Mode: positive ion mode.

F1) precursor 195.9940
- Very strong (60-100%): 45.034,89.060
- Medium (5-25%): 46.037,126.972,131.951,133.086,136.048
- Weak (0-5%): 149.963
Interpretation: Reads as inorganic or metal-containing ion. This scan alone may not settle the call. Elutes at 77 s. Collision energy 30.

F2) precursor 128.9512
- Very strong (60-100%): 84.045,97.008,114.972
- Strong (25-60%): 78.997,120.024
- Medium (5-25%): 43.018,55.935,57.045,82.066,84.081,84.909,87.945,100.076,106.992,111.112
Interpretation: No formula scored well. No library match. Elutes at 73 s. Collision energy 30.

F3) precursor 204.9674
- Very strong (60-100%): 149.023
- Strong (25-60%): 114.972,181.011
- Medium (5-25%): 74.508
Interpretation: Reads as inorganic or metal-containing ion. This scan alone may not settle the call. The spectrum may be mixed. Elutes at 75 s. Collision energy 30.

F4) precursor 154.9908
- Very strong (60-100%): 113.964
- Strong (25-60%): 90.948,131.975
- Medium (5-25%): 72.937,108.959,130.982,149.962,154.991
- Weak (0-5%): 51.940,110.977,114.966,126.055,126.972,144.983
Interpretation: Reads as inorganic or metal-containing ion. Elutes at 75 s. Collision energy 30.

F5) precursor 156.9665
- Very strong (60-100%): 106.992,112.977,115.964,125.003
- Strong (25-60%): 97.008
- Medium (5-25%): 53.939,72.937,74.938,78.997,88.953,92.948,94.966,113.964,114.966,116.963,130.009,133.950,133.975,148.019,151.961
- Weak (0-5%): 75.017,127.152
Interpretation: Reads as inorganic or metal-containing ion. Elutes at 79 s. Collision energy 30.

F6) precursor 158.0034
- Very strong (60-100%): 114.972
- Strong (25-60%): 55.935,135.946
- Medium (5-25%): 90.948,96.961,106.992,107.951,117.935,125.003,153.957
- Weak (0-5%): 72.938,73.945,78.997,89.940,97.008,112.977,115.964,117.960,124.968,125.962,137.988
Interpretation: Reads as inorganic or metal-containing ion. Elutes at 76 s. Collision energy 30.

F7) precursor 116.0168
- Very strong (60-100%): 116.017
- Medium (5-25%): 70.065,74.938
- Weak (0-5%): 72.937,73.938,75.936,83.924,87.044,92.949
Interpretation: Reads as inorganic or metal-containing ion. Elutes at 74 s. Collision energy 30.

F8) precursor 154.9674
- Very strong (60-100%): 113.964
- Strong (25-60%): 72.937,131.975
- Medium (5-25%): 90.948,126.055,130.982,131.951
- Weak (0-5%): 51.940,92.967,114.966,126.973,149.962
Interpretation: Reads as inorganic or metal-containing ion. The spectrum may be mixed. Elutes at 73 s. Collision energy 30.

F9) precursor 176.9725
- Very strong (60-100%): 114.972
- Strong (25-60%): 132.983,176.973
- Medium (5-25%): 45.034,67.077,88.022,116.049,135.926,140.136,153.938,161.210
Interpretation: Reads as inorganic or metal-containing ion. This scan alone may not settle the call. Elutes at 77 s. Collision energy 30.

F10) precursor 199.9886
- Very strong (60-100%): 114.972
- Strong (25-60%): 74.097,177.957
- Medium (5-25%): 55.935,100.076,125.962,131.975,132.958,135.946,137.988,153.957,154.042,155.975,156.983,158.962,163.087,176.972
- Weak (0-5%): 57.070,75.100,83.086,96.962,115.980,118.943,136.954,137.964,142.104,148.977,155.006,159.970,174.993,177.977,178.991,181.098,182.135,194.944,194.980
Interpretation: Reads as inorganic or metal-containing ion. Elutes at 78 s. Collision energy 30.

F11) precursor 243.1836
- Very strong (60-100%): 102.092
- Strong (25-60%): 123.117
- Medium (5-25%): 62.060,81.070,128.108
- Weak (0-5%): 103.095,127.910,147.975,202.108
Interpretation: Reads as multiply charged ion. This ion alone may not settle the call. Elutes at 78 s. Collision energy 30.

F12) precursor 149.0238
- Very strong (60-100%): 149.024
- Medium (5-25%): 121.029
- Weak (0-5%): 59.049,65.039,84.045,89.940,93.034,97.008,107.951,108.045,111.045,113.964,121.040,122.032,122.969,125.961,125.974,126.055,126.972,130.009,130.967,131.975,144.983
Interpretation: Composition C8H5O3+; not identified further. May be an in-source fragment. The spectrum may be mixed. Elutes at 75 s. Collision energy 30.

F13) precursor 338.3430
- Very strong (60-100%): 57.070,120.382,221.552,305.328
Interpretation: Composition C22H44NO+; not identified further. This scan alone may not settle the call. Some main peaks are unassigned, so the spectrum may be mixed. Elutes at 76 s. Collision energy 30.

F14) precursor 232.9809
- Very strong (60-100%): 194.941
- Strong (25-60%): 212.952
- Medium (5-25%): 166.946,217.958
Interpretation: Reads as inorganic or metal-containing ion. This scan alone may not settle the call. Elutes at 73 s. Collision energy 30.

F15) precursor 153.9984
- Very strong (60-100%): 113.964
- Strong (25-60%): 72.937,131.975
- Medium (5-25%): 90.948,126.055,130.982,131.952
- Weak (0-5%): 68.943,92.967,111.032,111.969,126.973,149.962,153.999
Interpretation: Reads as inorganic or metal-containing ion. The spectrum may be mixed. Elutes at 73 s. Collision energy 30.

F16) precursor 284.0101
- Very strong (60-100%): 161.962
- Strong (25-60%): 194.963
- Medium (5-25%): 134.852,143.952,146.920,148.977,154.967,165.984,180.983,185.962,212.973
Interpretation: Reads as inorganic or metal-containing ion. Elutes at 73 s. Collision energy 30.

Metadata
Acquired on: Thermo Orbitrap Exploris 120
Material: sterilized milk culture
Strain: isolate BR2
Method: positive ion mode
Group: thermophile
Treatment: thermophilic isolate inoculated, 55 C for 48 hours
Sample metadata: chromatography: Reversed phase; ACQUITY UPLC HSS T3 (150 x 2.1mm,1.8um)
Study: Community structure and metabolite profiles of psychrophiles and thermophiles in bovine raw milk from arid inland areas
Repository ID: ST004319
